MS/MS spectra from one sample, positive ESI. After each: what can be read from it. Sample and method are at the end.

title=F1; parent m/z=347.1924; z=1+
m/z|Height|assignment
70.065|0.112|C4H8N+
72.081|0.876|C4H10N+
74.060|0.063|C3H8NO+
84.044|0.072|C4H6NO+
84.081|0.137|C5H10N+
86.096|0.497|C5H12N+
87.055|0.048|C3H7N2O+
101.071|0.075|C4H9N2O+
102.055|0.055|C4H8NO2+
120.066|0.107|C4H10NO3+
129.102|0.166|C6H13N2O+
130.050|0.502|C5H8NO3+
133.061|0.075|C4H9N2O3+
136.062|1.000|
143.118|0.093|C7H15N2O+
147.076|0.737|C5H11N2O3+
147.113|0.072|C6H15N2O2+
152.057|0.321|
173.129|0.780|C8H17N2O2+
175.119|0.060|C6H15N4O2+
182.129|0.085|C9H16N3O+
183.113|0.066|C9H15N2O2+
187.144|0.238|C9H19N2O2+
197.129|0.063|C10H17N2O2+
201.123|0.100|C9H17N2O3+
215.139|0.121|C10H19N2O3+
245.113|0.075|C10H17N2O5+
319.154|0.060|
-> Likely formula C14H26N4O6 ([M+H]+, ion C14H27N4O6+). Class: Polypeptides. (p = 0.98). Retention 1.6 min.

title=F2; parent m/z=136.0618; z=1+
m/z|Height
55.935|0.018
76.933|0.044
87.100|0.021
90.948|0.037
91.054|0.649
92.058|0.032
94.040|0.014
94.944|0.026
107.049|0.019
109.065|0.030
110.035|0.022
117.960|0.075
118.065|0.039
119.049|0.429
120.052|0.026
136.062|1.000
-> The ion is C5H6N5+. Retention 1.6 min.

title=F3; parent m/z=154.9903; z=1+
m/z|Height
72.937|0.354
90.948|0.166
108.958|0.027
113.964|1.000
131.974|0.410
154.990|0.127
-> Reads as inorganic or metal-containing ion. (p = 0.80). Retention 1.7 min.

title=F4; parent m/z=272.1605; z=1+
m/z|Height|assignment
70.065|1.000|C4H8N+
72.081|0.129|C4H10N+
84.081|0.040|C5H10N+
86.096|0.057|C5H12N+
169.134|0.596|C9H17N2O+
173.092|0.046|C7H13N2O3+ (C5H9NO lost)
175.107|0.061|C7H15N2O3+ (C5H7NO lost)
175.119|0.078|
197.129|0.115|C10H17N2O2+ (C2H5NO2 lost)
201.123|0.048|C9H17N2O3+ (C3H5NO lost)
-> Likely Pro-Val-Gly, CC(C)C(NC(=O)C1CCCN1)C(=O)NCC(=O)O or a close isomer (C12H21N3O4, [M+H]+). Class: Carboxylic acids and derivatives. (p = 0.79). Retention 1.7 min.
Candidates for C12H21N3O4 [M+H]+, with the chance of each: Pro-Val-Gly, CC(C)C(NC(=O)C1CCCN1)C(=O)NCC(=O)O, p=79%; other, p=21%

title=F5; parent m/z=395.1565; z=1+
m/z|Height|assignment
70.065|0.033|
86.096|0.040|C5H12N+
87.055|0.073|C3H7N2O+
88.039|0.039|
120.081|1.000|C8H10N+
133.061|0.365|C4H9N2O3+
180.101|0.022|
191.118|0.062|C11H15N2O+
213.050|0.058|C8H9N2O5+
217.097|0.197|C12H13N2O2+
230.077|0.061|C8H12N3O5+
231.061|0.155|C8H11N2O6+
235.108|0.208|C12H15N2O3+
248.088|0.122|C8H14N3O6+
263.103|0.074|C13H15N2O4+
-> Likely Phe-Asp-Asn, NC(=O)CC(NC(=O)C(CC(=O)O)NC(=O)C(N)Cc1ccccc1)C(=O)O or a close isomer (C17H22N4O7, [M+H]+). Class: Polypeptides. (p = 0.70). Retention 1.8 min.
Candidates for C17H22N4O7 [M+H]+, with the chance of each: Phe-Asp-Asn, NC(=O)CC(NC(=O)C(CC(=O)O)NC(=O)C(N)Cc1ccccc1)C(=O)O, p=70%; other, p=30%

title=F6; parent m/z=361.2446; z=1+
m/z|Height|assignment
70.065|0.022|
72.081|0.115|C4H10N+
84.044|0.055|C4H6NO+
84.081|0.103|C5H10N+
86.096|0.259|C5H12N+
102.055|0.039|
110.071|0.025|
118.086|0.033|
129.102|1.000|C6H13N2O+
133.061|0.022|
136.062|0.038|
147.076|0.028|
171.149|0.024|
181.061|0.021|
183.113|0.034|
187.144|0.021|
201.123|0.066|C9H17N2O3+
230.150|0.032|
242.186|0.068|C12H24N3O2+
248.160|0.075|C10H22N3O4+
249.071|0.023|
280.129|0.048|
343.235|0.025|
-> Tentatively Leu-Lys-Thr, CC(C)CC(N)C(=O)NC(CCCCN)C(=O)NC(C(=O)O)C(C)O or a related isomer (C16H32N4O5, [M+H]+). (p = 0.51). Retention 1.8 min.

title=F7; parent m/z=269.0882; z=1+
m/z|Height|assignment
60.045|0.075|C2H6NO+
70.065|0.123|C4H8N+
72.081|0.022|
84.044|0.057|C4H6NO+
84.081|0.147|C5H10N+
86.096|0.079|
110.071|1.000|C5H8N3+
120.081|0.332|C8H10N+
121.085|0.034|
129.102|0.093|
130.086|0.034|
136.062|0.131|
136.076|0.136|C8H10NO+
137.046|0.840|C5H5N4O+
138.066|0.039|
156.077|0.314|C6H10N3O2+
165.054|0.074|
166.061|0.035|
169.058|0.071|
178.134|0.031|
180.063|0.035|
182.082|0.116|C9H12NO3+ (CHN3O2 lost)
223.108|0.035|
223.155|0.120|
251.151|0.093|
-> Tentatively Inosine, O=c1nc[nH]c2c1ncn2C1OC(CO)C(O)C1O (C10H12N4O5, [M+H]+). Class: Purine nucleosides. (p = 0.65). Retention 1.8 min.
Candidates for C10H12N4O5 [M+H]+, with the chance of each: Inosine, O=c1nc[nH]c2c1ncn2C1OC(CO)C(O)C1O, p=65%; Allopurinol riboside, OCC1OC(n2ncc3c(O)ncnc32)C(O)C1O, p=4%; other, p=31%

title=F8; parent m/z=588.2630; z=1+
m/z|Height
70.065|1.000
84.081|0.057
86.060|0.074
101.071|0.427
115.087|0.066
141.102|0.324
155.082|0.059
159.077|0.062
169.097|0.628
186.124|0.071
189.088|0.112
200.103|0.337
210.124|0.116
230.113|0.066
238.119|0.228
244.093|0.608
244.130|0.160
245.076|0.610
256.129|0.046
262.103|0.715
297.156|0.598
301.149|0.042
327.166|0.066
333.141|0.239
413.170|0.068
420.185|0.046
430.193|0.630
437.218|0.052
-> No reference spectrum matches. No confident formula. Fragments with one fitting formula: 169.097 C8H13N2O2+, 159.077 C6H11N2O3+, 155.082 C7H11N2O2+, 141.102 C7H13N2O+, 115.087 C5H11N2O+, 101.071 C4H9N2O+, 86.060 C4H8NO+, 84.081 C5H10N+, 70.065 C4H8N+. Commonly read as 70.065 (proline immonium), though other structures fit. Retention 1.9 min.

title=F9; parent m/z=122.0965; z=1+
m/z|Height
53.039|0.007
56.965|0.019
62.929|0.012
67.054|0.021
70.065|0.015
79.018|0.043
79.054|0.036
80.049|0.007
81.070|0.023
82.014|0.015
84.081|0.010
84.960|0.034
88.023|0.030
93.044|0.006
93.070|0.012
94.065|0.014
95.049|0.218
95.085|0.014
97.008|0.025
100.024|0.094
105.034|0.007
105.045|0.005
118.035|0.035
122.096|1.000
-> Best ion formula, uncertain: C8H12N+. May be an in-source fragment. Retention 1.9 min.

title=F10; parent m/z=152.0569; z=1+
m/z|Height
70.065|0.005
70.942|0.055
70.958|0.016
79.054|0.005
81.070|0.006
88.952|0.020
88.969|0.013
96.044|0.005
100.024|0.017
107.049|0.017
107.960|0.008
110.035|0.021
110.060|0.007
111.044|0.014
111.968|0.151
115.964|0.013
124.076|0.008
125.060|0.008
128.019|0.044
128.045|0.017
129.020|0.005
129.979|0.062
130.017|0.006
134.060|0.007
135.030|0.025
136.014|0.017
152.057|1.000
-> Reads as inorganic or metal-containing ion. (p = 0.80). Retention 1.9 min.

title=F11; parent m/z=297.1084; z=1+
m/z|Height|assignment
70.029|0.048|C3H4NO+
70.065|0.095|C4H8N+
72.081|0.050|C4H10N+
84.081|0.051|C5H10N+
85.040|0.393|C3H5N2O+
86.096|0.037|
88.039|0.508|C3H6NO2+
107.049|0.104|C7H7O+
110.071|0.046|
119.049|0.065|C8H7O+
123.044|0.059|C7H7O2+
136.076|0.896|C8H10NO+
146.060|0.082|C9H8NO+
147.044|0.072|C9H7O2+
165.055|0.914|C9H9O3+
166.059|0.036|
182.081|1.000|C9H12NO3+
183.085|0.041|
188.070|0.075|C11H10NO2+
191.081|0.139|C10H11N2O2+
198.055|0.068|C12H8NO2+ (CH9NO4 lost)
206.081|0.076|C11H12NO3+ (C2H5NO3 lost)
216.065|0.501|C12H10NO3+ (CH7NO3 lost)
233.092|0.099|C12H13N2O3+ (CH2O2 + H2O lost)
234.076|0.052|C12H12NO4+ (CH5NO2 lost)
237.087|0.197|C11H13N2O4+ (C2H4O2 lost)
251.102|0.366|C12H15N2O4+ (CH2O2 lost)
262.071|0.117|C13H12NO5+ (H2O + NH3 lost)
-> Likely Aspartyltyrosine, NC(CC(=O)O)C(=O)NC(Cc1ccc(O)cc1)C(=O)O or a close isomer (C13H16N2O6, [M+H]+). Class: Carboxylic acids and derivatives. (p = 0.72). Retention 1.9 min.
Candidates for C13H16N2O6 [M+H]+, with the chance of each: Aspartyltyrosine, NC(CC(=O)O)C(=O)NC(Cc1ccc(O)cc1)C(=O)O, p=72%; NC(CC(=O)NC(Cc1ccc(O)cc1)C(=O)O)C(=O)O, p=4%; other, p=24%

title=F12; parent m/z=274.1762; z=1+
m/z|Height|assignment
55.055|0.023|
70.065|0.033|
72.081|1.000|C4H10N+
84.081|0.036|
86.096|0.024|
171.149|0.572|C9H19N2O+
175.107|0.165|C7H15N2O3+ (C5H9NO lost)
199.144|0.066|C10H19N2O2+ (C2H5NO2 lost)
-> Tentatively Val-Val-Gly, CC(C)C(N)C(=O)NC(C(=O)NCC(=O)O)C(C)C or a related isomer (C12H23N3O4, [M+H]+). (p = 0.60). Retention 1.9 min.
Candidates for C12H23N3O4 [M+H]+, with the chance of each: Val-Val-Gly, CC(C)C(N)C(=O)NC(C(=O)NCC(=O)O)C(C)C, p=60%; other, p=40%

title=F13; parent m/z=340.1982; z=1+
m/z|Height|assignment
70.065|0.247|C4H8N+
72.081|0.090|C4H10N+
84.044|0.048|C4H6NO+
84.081|0.131|C5H10N+
86.096|0.310|C5H12N+
110.071|0.998|C5H8N3+
111.075|0.025|
129.102|0.076|C6H13N2O+
136.062|0.068|C5H6N5+
136.076|0.106|C8H10NO+
136.086|0.045|C7H10N3+
138.066|0.087|C6H8N3O+
156.077|0.186|C6H10N3O2+
166.061|0.820|C7H8N3O2+
178.135|0.102|C12H18O+•
181.109|0.150|C8H13N4O+
192.077|0.140|C9H10N3O2+
209.104|0.478|C9H13N4O2+
223.107|0.032|
223.155|0.226|C11H19N4O+
227.114|1.000|C9H15N4O3+
228.117|0.052|
234.124|0.342|C12H16N3O2+
251.150|0.552|C12H19N4O2+ (C3H7NO2 lost)
252.152|0.026|
268.126|0.103|
269.132|0.043|
269.161|0.090|C12H21N4O3+ (C3H5NO lost)
-> Likely formula C15H25N5O4 ([M+H]+, ion C15H26N5O4+). (p = 0.92). Retention 2.0 min.
Candidates for C15H25N5O4 [M+H]+, with the chance of each: CCC(C)C(NC(=O)C(Cc1cnc[nH]1)NC(=O)C(C)N)C(=O)O, p=9%; CC(C)CC(NC(=O)C(Cc1cnc[nH]1)NC(=O)C(C)N)C(=O)O, p=4%; other, p=87%

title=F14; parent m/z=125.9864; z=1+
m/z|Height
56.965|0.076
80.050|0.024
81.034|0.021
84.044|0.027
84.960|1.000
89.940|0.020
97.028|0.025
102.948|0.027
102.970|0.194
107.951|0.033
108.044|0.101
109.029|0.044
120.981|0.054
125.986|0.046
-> Likely calcium adduct ion: CaC3H4NO2+. (p = 0.65). Retention 2.0 min.

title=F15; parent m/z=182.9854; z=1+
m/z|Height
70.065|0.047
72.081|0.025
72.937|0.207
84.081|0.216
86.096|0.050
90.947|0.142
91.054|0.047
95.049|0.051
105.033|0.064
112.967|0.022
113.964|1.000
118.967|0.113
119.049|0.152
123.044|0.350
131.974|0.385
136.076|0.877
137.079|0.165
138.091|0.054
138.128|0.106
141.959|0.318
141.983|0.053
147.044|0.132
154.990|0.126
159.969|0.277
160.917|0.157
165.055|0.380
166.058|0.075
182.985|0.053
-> Likely iron adduct ion: FeC5H7N2O2+. (p = 0.77). Retention 2.0 min.

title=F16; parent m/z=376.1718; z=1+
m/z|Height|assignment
70.065|0.034|
72.081|0.057|C4H10N+
84.044|0.067|C4H6NO+
84.081|0.033|
86.096|1.000|C5H12N+
87.100|0.034|
88.039|0.030|
102.055|0.098|C4H8NO2+
129.066|0.042|C5H9N2O2+
129.102|0.097|C6H13N2O+
130.050|0.069|C5H8NO3+
134.045|0.121|C4H8NO4+
147.076|0.055|C5H11N2O3+
148.060|0.064|C5H10NO4+
183.113|0.049|C9H15N2O2+
185.056|0.023|
197.128|0.123|C10H17N2O2+
201.123|0.096|C9H17N2O3+
215.139|0.345|C10H19N2O3+
227.066|0.032|
228.050|0.023|
229.118|0.052|C10H17N2O4+
240.097|0.021|
243.134|0.048|C11H19N2O4+
245.077|0.196|C9H13N2O6+
263.087|0.118|C9H15N2O7+
-> Tentatively Ile-Glu-Asp, CCC(C)C(N)C(=O)NC(CCC(=O)O)C(=O)NC(CC(=O)O)C(=O)O or a related isomer (C15H25N3O8, [M+H]+). Class: Polypeptides. (p = 0.52). Retention 2.0 min.
Candidates for C15H25N3O8 [M+H]+, with the chance of each: Ile-Glu-Asp, CCC(C)C(N)C(=O)NC(CCC(=O)O)C(=O)NC(CC(=O)O)C(=O)O, p=33%; Leu-Glu-Asp, CC(C)CC(N)C(=O)NC(CCC(=O)O)C(=O)NC(CC(=O)O)C(=O)O, p=5%; other, p=62%

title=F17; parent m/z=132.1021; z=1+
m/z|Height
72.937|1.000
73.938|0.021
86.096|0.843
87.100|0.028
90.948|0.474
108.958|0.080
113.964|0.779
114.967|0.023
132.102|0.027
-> The ion is C6H14NO2+. May be an in-source fragment. Some main peaks are unassigned, so the spectrum may be mixed. Retention 2.0 min.

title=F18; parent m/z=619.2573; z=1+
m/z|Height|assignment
60.045|0.047|C2H6NO+
70.065|0.314|C4H8N+
74.060|0.061|C3H8NO+
84.045|0.025|
102.055|0.048|C4H8NO2+
154.050|0.031|
170.045|0.027|
171.076|0.052|C7H11N2O3+
173.092|1.000|C7H13N2O3+
185.092|0.058|C8H13N2O3+
189.087|0.275|C7H13N2O4+
195.076|0.034|
199.071|0.041|C8H11N2O4+
203.103|0.065|C8H15N2O4+
209.092|0.141|C10H13N2O3+
213.087|0.144|C9H13N2O4+
217.082|0.497|C8H13N2O5+
227.103|0.052|
231.098|0.146|C9H15N2O5+
272.124|0.033|
274.104|0.039|
282.108|0.069|C12H16N3O5+
284.126|0.031|
300.119|0.398|C12H18N3O6+
318.129|0.159|C12H20N3O7+
401.166|0.026|
429.159|0.053|C16H29O13+
435.191|0.026|
-> Likely formula C24H38N6O13 ([M+H]+, ion C24H39N6O13+). This scan alone may not settle the call. (p = 0.75). Retention 2.1 min.
Candidates for C24H38N6O13 [M+H]+, with the chance of each: CC(O)C(NC(=O)C(N)CCC(=O)O)C(=O)NC(CCC(=O)O)C(=O)N1CCCC1C(=O)NCC(=O)NC(CO)C(=O)O (in silico), p=11%; other, p=89%

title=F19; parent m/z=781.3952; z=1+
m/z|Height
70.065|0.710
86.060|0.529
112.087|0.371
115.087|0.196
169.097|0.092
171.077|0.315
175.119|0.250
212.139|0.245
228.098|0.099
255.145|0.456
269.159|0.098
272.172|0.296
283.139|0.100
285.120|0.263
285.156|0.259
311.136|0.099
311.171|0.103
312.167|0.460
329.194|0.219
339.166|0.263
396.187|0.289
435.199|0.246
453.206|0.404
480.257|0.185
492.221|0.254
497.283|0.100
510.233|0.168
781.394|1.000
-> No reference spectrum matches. No confident formula. Fragments with one fitting formula: 171.077 C7H11N2O3+, 169.097 C8H13N2O2+, 115.087 C5H11N2O+, 112.087 C5H10N3+, 86.060 C4H8NO+, 70.065 C4H8N+. Commonly read as 70.065 (proline immonium), though other structures fit. Retention 2.1 min.

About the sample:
Source given for the study: Mammalia
Instrument: Q Exactive
Method: LC-MS/MS, Q Exactive, DDA
Material: in vitro digested food
Extract: 50% methanol
Study: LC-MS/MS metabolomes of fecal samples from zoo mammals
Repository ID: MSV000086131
